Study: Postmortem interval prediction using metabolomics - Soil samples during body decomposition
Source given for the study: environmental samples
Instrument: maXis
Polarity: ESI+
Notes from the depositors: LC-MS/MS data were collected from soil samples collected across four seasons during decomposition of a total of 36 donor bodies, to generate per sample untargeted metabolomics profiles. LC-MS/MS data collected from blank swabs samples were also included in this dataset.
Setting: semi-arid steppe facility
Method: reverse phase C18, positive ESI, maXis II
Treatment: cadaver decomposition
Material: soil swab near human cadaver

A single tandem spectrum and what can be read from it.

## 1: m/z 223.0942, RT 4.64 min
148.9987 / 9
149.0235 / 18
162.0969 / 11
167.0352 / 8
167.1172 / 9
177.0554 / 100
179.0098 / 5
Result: Likely Diethyl phthalate, CCOC(=O)c1ccccc1C(=O)OCC (C12H14O4, [M+H]+).
Chance of each structure for C12H14O4 [M+H]+: 0.73 Diethyl phthalate, CCOC(=O)c1ccccc1C(=O)OCC; 0.06 3,3-diethoxy-2-benzofuran-1-one, CCOC1(OCC)OC(=O)c2ccccc21; 0.21 other
Peaks: 149.0235: C8H5O3+ loss of C4H10O; 167.0352: C8H7O4+ loss of C4H8; 177.0554: C10H9O3+ loss of C2H6O
